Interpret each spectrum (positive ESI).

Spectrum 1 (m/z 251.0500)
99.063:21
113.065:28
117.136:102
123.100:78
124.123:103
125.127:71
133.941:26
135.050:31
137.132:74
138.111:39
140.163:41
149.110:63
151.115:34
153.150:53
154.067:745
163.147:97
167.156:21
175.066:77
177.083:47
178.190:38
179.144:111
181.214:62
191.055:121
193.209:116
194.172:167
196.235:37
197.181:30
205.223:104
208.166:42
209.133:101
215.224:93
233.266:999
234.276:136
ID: No confident formula. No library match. tR 24.8 min.

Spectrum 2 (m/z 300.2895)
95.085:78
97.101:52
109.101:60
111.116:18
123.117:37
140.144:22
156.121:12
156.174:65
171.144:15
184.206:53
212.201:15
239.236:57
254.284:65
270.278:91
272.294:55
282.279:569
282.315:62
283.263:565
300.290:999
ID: Tentatively Palmitoylethanolamide, CCCCCCCCCCCCCCCC(=O)NCCO or a related isomer (C18H37NO2, [M+H]+). Likely class: Organonitrogen compounds. tR 24.1 min.
Chance of each structure for C18H37NO2 [M+H]+: Palmitoylethanolamide, CCCCCCCCCCCCCCCC(=O)NCCO 0.58 | 2-aminoethyl hexadecanoate, CCCCCCCCCCCCCCCC(=O)OCCN 0.03 | not listed 0.39
Peak assignments: 95.085 C7H11+ | 97.101 C7H13+ | 109.101 C8H13+ (loss of C10H25NO2) | 123.117 C9H15+ (loss of C9H23NO2) | 156.174 C10H22N+ (loss of C8H16O2) | 184.206 C12H26N+ (loss of C6H12O2) | 239.236 C16H31O+ (loss of C2H7NO) | 254.284 C17H36N+ (loss of CH2O2) | 270.278 C17H36NO+ (loss of CH2O) | 272.294 C17H38NO+ (loss of CO) | 282.279 C18H36NO+ (loss of H2O) | 283.263 C18H35O2+ (loss of NH3) | 300.290 C18H38NO2+ precursor

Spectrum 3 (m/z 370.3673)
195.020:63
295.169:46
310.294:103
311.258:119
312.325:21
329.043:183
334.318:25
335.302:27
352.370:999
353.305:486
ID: Tentative composition C23H48NO2+. Much of the strong signal is not assigned to this ion. tR 24.9 min.

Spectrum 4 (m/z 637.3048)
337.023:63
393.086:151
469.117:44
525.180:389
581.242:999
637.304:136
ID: Precursor loses C4H8 to 581.242. Tentative formulas, best first: C29H49O15+, score 0.81. The first would be C29H48O15 as [M+H]+. Under C29H49O15+: main product ions: 581.242 C25H41O15+, 525.180 C21H33O15+, 469.117 C17H25O15+, 393.086 C11H21O15+, 337.023 C7H13O15+. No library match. tR 24.0 min.

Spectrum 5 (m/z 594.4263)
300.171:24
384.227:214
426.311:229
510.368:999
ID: Tentative formulas, best first: C36H56N3O4+, score 0.35. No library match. tR 24.6 min.

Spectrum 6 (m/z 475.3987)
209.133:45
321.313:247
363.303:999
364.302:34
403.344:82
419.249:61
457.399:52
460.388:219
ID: Tentative formulas, best first: C28H51N4O2+, score 0.12. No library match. tR 23.7 min.

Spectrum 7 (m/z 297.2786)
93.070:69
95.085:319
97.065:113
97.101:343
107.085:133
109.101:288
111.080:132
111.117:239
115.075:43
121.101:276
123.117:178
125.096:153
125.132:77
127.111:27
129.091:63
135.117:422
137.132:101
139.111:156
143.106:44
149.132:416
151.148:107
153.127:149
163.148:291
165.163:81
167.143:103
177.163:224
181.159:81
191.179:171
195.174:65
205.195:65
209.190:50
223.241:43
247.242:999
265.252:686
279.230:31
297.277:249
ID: C19H37O2+; most likely C19H36O2 as [M+H]+. No structure assigned. Likely class: Fatty Acyls. tR 24.7 min.
Peak assignments: 93.070 C7H9+ | 95.085 C7H11+ | 97.065 C6H9O+ | 97.101 C7H13+ | 107.085 C8H11+ (loss of C11H26O2) | 109.101 C8H13+ (loss of C11H24O2) | 111.080 C7H11O+ (loss of C12H26O) | 111.117 C8H15+ (loss of C11H22O2) | 115.075 C6H11O2+ (loss of C13H26) | 121.101 C9H13+ (loss of C10H24O2) | 123.117 C9H15+ (loss of C10H22O2) | 125.096 C8H13O+ (loss of C11H24O) | 125.132 C9H17+ (loss of C10H20O2) | 129.091 C7H13O2+ (loss of C12H24) | 135.117 C10H15+ (loss of C9H22O2) | 137.132 C10H17+ (loss of C9H20O2) | 139.111 C9H15O+ (loss of C10H22O) | 143.106 C8H15O2+ (loss of C11H22) | 149.132 C11H17+ (loss of C8H20O2) | 151.148 C11H19+ (loss of C8H18O2) | 153.127 C10H17O+ (loss of C9H20O) | 163.148 C12H19+ (loss of C7H18O2) | 165.163 C12H21+ (loss of C7H16O2) | 167.143 C11H19O+ (loss of C8H18O) | 181.159 C12H21O+ (loss of C7H16O) | 195.174 C13H23O+ (loss of C6H14O) | 209.190 C14H25O+ (loss of C5H12O) | 223.241 C16H31+ (loss of C3H6O2) | 247.242 C18H31+ (loss of CH6O2) | 265.252 C18H33O+ (loss of CH4O) | 297.277 C19H37O2+ precursor

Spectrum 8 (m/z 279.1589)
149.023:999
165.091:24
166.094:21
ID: C16H23O4+; most likely C16H22O4 as [M+H]+. No structure assigned. Likely class: Benzene and substituted derivatives. tR 23.9 min.
Chance of each structure for C16H22O4 [M+H]+: Dibutyl phthalate, CCCCOC(=O)c1ccccc1C(=O)OCCCC 0.30 | Octyl hydrogen phthalate, CCCCCCCCOC(=O)c1ccccc1C(=O)O 0.05 | Diisobutyl phthalate, CC(C)COC(=O)c1ccccc1C(=O)OCC(C)C 0.04 | not listed 0.61
Peak assignments: 149.023 C8H5O3+ (loss of C8H18O)

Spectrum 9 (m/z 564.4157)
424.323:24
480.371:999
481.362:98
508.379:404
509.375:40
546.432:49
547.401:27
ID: Tentative formulas, best first: C35H54N3O3+, score 0.09. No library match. tR 24.6 min.

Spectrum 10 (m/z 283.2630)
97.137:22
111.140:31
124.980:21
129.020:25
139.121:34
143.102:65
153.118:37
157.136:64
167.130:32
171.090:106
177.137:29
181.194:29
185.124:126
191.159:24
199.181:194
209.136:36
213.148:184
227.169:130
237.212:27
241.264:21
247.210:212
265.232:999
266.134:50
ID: Tentative composition C18H35O2+. Much of the strong signal is not assigned to this ion. tR 24.5 min.

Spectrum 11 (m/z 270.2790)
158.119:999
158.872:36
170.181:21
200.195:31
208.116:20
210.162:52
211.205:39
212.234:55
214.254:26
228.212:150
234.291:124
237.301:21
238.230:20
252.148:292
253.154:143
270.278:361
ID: Tentative composition C17H36NO+. Much of the strong signal is not assigned to this ion. tR 24.1 min.

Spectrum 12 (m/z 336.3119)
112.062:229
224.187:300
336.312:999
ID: [M+H]+ of C19H37N5; best candidate, uncertain: CC(C)(C)CC(C)(C)Nc1ncnc(NC(C)(C)CC(C)(C)C)n1. Likely class: Triazines. tR 24.3 min.
Chance of each structure for C19H37N5 [M+H]+: CC(C)(C)CC(C)(C)Nc1ncnc(NC(C)(C)CC(C)(C)C)n1 0.51 | 2-N,4-N-bis(2-ethylhexyl)-1,3,5-triazine-2,4-diamine, CCCCC(CC)CNc1ncnc(NCC(CC)CCCC)n1 0.06 | CCC(C)(C)C(C)(C)Nc1ncnc(NC(C)(C)C(C)(C)CC)n1 0.03 | not listed 0.40
Peak assignments: 224.187 C11H22N5+ (loss of C8H16) | 336.312 C19H38N5+ precursor

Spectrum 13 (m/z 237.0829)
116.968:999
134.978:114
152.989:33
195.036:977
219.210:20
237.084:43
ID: Likely calcium adduct ion: CaC8H21O3S+. tR 23.9 min.

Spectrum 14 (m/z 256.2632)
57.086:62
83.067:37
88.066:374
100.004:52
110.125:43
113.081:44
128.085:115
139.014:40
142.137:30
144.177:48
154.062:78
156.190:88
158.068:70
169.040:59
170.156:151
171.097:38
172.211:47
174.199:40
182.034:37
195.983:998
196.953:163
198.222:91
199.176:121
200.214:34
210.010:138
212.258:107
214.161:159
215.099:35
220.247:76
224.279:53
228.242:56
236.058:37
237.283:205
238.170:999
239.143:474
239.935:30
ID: Tentative composition C16H34NO+. Much of the strong signal is not assigned to this ion. tR 24.8 min.

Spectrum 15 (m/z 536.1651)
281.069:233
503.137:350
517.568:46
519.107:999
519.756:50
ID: Reads as siloxane background ion. A better scan would help confirm this. tR 23.8 min.

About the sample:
Organism or sample type: Homo sapiens
Acquired on: LTQ Orbitrap Velos
Study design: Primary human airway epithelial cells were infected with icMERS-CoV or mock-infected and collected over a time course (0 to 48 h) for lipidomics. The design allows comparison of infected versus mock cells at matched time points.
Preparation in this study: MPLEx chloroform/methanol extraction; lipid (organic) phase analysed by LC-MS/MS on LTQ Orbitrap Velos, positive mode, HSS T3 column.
This injection: extract: MPLEx chloroform/methanol, organic phase; time: 0 h; treatment: icMERS-CoV infection; method: lipidomics, positive mode, LTQ Orbitrap Velos, HSS T3 column; material: primary human airway epithelial cells
Title: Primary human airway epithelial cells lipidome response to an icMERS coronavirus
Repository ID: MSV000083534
